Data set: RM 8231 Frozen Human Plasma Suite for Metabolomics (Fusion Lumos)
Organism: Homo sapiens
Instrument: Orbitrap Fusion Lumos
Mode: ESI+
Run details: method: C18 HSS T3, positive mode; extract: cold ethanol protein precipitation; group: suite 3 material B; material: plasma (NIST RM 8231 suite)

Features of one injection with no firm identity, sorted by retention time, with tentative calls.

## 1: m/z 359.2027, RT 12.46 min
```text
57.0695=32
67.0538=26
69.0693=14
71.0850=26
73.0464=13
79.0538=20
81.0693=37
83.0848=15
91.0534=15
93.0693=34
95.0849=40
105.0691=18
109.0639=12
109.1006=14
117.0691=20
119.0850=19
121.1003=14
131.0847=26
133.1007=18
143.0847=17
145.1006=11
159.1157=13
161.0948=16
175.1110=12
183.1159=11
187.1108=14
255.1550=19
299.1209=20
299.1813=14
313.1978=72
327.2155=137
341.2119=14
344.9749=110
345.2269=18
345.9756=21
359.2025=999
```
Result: Precursor loses C2H4O2 to 299.1813. By mass alone: 159.1157 C12H15+, 145.1006 C11H13+, 143.0847 C11H11+, 131.0847 C10H11+, 121.1003 C9H13+, 119.0850 C9H11+, 117.0691 C9H9+, 109.1006 C8H13+, 109.0639 C7H9O+, 105.0691 C8H9+, 95.0849 C7H11+, 93.0693 C7H9+, 91.0534 C7H7+, 83.0848 C6H11+, 81.0693 C6H9+, 79.0538 C6H7+, 71.0850 C5H11+, 69.0693 C5H9+, 67.0538 C5H7+, 57.0695 C4H9+.

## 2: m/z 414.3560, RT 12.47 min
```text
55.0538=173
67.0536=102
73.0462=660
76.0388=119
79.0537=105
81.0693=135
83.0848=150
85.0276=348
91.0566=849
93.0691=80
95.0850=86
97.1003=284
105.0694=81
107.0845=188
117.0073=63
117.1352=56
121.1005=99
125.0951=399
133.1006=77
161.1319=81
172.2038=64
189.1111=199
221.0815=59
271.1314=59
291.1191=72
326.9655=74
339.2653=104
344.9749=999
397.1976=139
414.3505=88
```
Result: By mass alone: 133.1006 C10H13+, 125.0951 C8H13O+, 121.1005 C9H13+, 107.0845 C8H11+, 105.0694 C8H9+, 97.1003 C7H13+, 95.0850 C7H11+, 93.0691 C7H9+, 85.0276 C4H5O2+, 83.0848 C6H11+, 81.0693 C6H9+, 79.0537 C6H7+, 76.0388 C2H6NO2+, 67.0536 C5H7+, 55.0538 C4H7+.

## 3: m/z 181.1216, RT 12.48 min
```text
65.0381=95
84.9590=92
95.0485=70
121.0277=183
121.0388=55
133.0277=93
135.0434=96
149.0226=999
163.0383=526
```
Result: Composition C11H17O2+; not identified further. A better scan would help confirm this. Much of the strong signal is not assigned to this ion.

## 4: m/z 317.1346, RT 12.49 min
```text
55.0537=75 (C4H7+)
67.0536=74 (C5H7+)
69.0692=190 (C5H9+)
71.0849=66 (C5H11+)
79.0534=60 (C6H7+)
81.0690=85 (C6H9+)
91.0533=78 (C7H7+)
93.0689=80 (C7H9+)
95.0485=45 (C6H7O+)
95.0847=84 (C7H11+)
105.0690=101 (C8H9+)
107.0484=47 (C7H7O+)
117.0689=95 (C9H9+)
119.0848=67 (C9H11+ (C7H11NaO5 lost))
121.0637=56 (C8H9O+ (C8H13NaO4 lost))
121.0998=41 (C9H13+ (C7H9NaO5 lost))
129.0689=52 (C10H9+ (C6H13NaO5 lost))
131.0846=117 (C10H11+ (C6H11NaO5 lost))
133.0638=44 (C9H9O+ (C7H13NaO4 lost))
133.1001=42 (C10H13+ (C6H9NaO5 lost))
143.0845=58 (C11H11+ (C5H11NaO5 lost))
145.1003=76 (C11H13+ (C5H9NaO5 lost))
147.0792=56 (C10H11O+ (C6H11NaO4 lost))
157.1004=59 (C12H13+ (C4H9NaO5 lost))
159.0798=56 (C11H11O+ (C5H11NaO4 lost))
169.1190=505 (C8H18NaO2+ (C8H4O3 lost))
171.0044=102
173.0945=49 (C12H13O+ (C4H9NaO4 lost))
187.1470=87 (C14H19+ (C2H3NaO5 lost))
189.0149=999 (C8H6NaO4+ (C8H16O lost))
201.1262=57 (C14H17O+ (C2H5NaO4 lost))
202.0569=100
271.2050=58
285.1667=75
299.2000=115
317.1353=644 (precursor)
```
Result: [M+Na]+ of C16H22O5; a weak lead is Mono(2-ethyl-5-hydroxyhexyl)phthalate, CCC(CCC(C)O)COC(=O)c1ccccc1C(=O)O or something close to it.
Possible structures for C16H22O5 [M+Na]+ (probability): 22% Mono(2-ethyl-5-hydroxyhexyl)phthalate, CCC(CCC(C)O)COC(=O)c1ccccc1C(=O)O; 78% other

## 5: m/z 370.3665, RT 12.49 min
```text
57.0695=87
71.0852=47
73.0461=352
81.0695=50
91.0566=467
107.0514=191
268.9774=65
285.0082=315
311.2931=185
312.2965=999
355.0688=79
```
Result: Ion formula probably C23H48NO2+. Much of the strong signal is not assigned to this ion.

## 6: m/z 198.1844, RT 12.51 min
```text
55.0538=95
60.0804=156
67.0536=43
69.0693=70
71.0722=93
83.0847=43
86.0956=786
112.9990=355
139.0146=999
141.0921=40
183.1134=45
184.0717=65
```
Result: Composition C12H24NO+; not identified further. A better scan would help confirm this. Much of the strong signal is not assigned to this ion.

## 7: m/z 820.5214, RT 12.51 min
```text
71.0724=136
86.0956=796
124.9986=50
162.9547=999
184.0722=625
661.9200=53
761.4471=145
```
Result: Precursor loses C3H9N to 761.4471. By mass alone: 86.0956 C5H12N+.

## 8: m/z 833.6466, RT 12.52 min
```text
60.0802=41 (C3H10N+)
71.0722=42
86.0956=328 (C5H12N+)
124.9989=88
146.9807=151 (C2H5NaO4P+)
184.0724=999
185.0758=114
650.5850=220
774.5755=51
```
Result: Ion formula probably C47H91N2NaO6P+.

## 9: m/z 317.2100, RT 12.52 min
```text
55.0538=296 (C4H7+)
67.0536=319 (C5H7+)
69.0693=252 (C5H9+)
71.0850=157 (C5H11+)
79.0536=246 (C6H7+)
81.0693=367 (C6H9+)
91.0535=275 (C7H7+)
93.0692=357 (C7H9+)
95.0482=156 (C6H7O+)
95.0847=190 (C7H11+)
105.0691=376 (C8H9+)
107.0486=192 (C7H7O+)
117.0689=255 (C9H9+)
119.0846=233 (C9H11+ (C11H18O3 lost))
129.0691=214 (C10H9+ (C10H20O3 lost))
131.0846=422 (C10H11+ (C10H18O3 lost))
133.0642=221 (C9H9O+ (C11H20O2 lost))
143.0850=263 (C11H11+ (C9H18O3 lost))
145.1001=244 (C11H13+ (C9H16O3 lost))
147.0796=203 (C10H11O+ (C10H18O2 lost))
155.0842=188 (C12H11+ (C8H18O3 lost))
157.1000=193 (C12H13+ (C8H16O3 lost))
159.0794=270 (C11H11O+ (C9H18O2 lost))
161.0956=163 (C11H13O+ (C9H16O2 lost))
169.1004=249 (C13H13+ (C7H16O3 lost))
169.1188=728
173.0952=224 (C12H13O+ (C8H16O2 lost))
173.1315=216 (C13H17+ (C7H12O3 lost))
183.1160=297 (C14H15+ (C6H14O3 lost))
187.1474=240 (C14H19+ (C6H10O3 lost))
189.0148=999
201.1256=170 (C14H17O+ (C6H12O2 lost))
257.1884=152 (C18H25O+ (C2H4O2 lost))
271.2043=254 (C19H27O+ (CH2O2 lost))
281.1878=239 (C20H25O+ (2 H2O lost))
299.1989=579 (C20H27O2+ (H2O lost))
```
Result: Composition C20H29O3+; not identified further.
Possible structures (probability): 9% 15-deoxy-PGJ2, CCCCCC=CC=C1C(=O)C=CC1CC=CCCCC(=O)O as [M+H]+; 9% prostaglandin J2, CCCCCC(O)C=CC1=C(C=CCCCCC(=O)O)CCC1=O as [M+H-H2O]+; 8% CCCCCC=CC=C1C(=O)CCC1C=CC(O)CCCC(=O)O as [M+H-H2O]+; 74% other

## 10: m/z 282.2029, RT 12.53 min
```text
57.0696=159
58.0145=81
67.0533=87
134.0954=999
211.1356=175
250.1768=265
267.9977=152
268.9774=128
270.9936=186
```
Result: Precursor loses CH4O to 250.1768. By mass alone: 67.0533 C5H7+, 57.0696 C4H9+.

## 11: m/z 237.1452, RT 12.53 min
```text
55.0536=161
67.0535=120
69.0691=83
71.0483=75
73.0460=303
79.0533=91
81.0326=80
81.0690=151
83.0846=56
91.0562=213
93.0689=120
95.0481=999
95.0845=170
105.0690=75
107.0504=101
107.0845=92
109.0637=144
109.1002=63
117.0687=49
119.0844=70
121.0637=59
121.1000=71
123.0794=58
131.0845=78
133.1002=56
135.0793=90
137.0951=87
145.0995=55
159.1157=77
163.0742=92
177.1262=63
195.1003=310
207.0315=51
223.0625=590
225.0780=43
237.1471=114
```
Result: Likely siloxane background ion. A better scan would help confirm this.

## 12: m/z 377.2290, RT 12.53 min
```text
69.0694=42 (C5H9+)
79.0530=49 (C6H7+)
105.0691=50 (C8H9+)
147.8298=42
219.0899=55
242.8641=41
359.2173=196 (C20H32NaO4+ (H2O lost))
377.2288=999 (precursor)
```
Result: Composition C20H34NaO5+; not identified further. A better scan would help confirm this.
Possible structures for C20H34O5 [M+Na]+ (probability): 24% alprostadil, CCCCCC(O)C=CC1C(O)CC(=O)C1CCCCCCC(=O)O; 76% other

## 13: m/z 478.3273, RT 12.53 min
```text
57.0695=94 (C4H9+)
71.0725=87
71.0850=69 (C5H11+)
85.1007=40 (C6H13+)
86.0958=966 (C5H12N+)
95.0850=42 (C7H11+)
124.9991=220 (C2H6O4P+)
163.0146=366 (C5H8O4P+)
181.0251=77 (C5H10O5P+)
184.0724=92 (C5H15NO4P+)
419.2539=178 (C21H40O6P+ (C3H9N lost))
478.3264=999 (precursor)
```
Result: A weak lead: LPC 16:0, C24H50NO7P, [M+H-H2O]+.

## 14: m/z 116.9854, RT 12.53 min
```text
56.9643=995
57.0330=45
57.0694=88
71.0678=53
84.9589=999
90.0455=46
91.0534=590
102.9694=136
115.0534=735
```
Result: Likely calcium adduct ion: CaC2H5O3+.

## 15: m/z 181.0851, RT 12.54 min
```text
55.0538=92 (C4H7+ (C6H6O3 lost))
57.0330=94 (C3H5O+ (C7H8O2 lost))
65.0381=224 (C5H5+ (C5H8O3 lost))
67.0537=113 (C5H7+ (C5H6O3 lost))
71.0486=487 (C4H7O+ (C6H6O2 lost))
79.0536=154 (C6H7+ (C4H6O3 lost))
83.0485=69 (C5H7O+ (C5H6O2 lost))
84.9590=402
91.0535=110 (C7H7+ (C3H6O3 lost))
93.0328=104 (C6H5O+ (C4H8O2 lost))
93.0692=122 (C7H9+ (C3H4O3 lost))
95.0484=184 (C6H7O+ (C4H6O2 lost))
95.0848=78 (C7H11+ (C3H2O3 lost))
102.9695=50
105.0441=47
107.0848=95 (C8H11+ (C2H2O3 lost))
108.0561=84
109.0641=43 (C7H9O+ (C3H4O2 lost))
111.0434=80 (C6H7O2+ (C4H6O lost))
113.0225=53 (C5H5O3+ (C5H8 lost))
121.0277=445 (C7H5O2+ (C3H8O lost))
121.0387=71
121.0640=46 (C8H9O+ (C2H4O2 lost))
124.0501=73
133.0277=98 (C8H5O2+ (C2H8O lost))
135.0433=289 (C8H7O2+ (C2H6O lost))
135.0798=112 (C9H11O+ (CH2O2 lost))
139.0382=477 (C7H7O3+ (C3H6 lost))
149.0226=999
152.0461=155 (C8H8O3+•)
153.0540=252 (C8H9O3+ (C2H4 lost))
163.0383=661
163.0746=348 (C10H11O2+ (H2O lost))
165.0690=45
166.0770=56
181.0853=754 (precursor)
```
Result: Composition C10H13O3+; not identified further.

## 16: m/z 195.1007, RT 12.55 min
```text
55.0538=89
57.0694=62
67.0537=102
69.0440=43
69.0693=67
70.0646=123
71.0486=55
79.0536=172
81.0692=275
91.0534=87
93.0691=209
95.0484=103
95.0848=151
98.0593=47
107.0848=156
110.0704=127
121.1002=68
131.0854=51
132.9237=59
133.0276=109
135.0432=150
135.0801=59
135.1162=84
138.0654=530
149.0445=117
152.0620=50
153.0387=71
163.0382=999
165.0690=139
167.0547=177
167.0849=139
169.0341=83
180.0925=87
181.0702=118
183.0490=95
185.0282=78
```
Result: By mass alone: 138.0654 C6H8N3O+, 135.1162 C10H15+, 121.1002 C9H13+, 107.0848 C8H11+, 95.0848 C7H11+, 95.0484 C6H7O+, 93.0691 C7H9+, 91.0534 C7H7+, 81.0692 C6H9+, 79.0536 C6H7+, 71.0486 C4H7O+, 70.0646 C4H8N+, 69.0693 C5H9+, 67.0537 C5H7+, 57.0694 C4H9+, 55.0538 C4H7+.
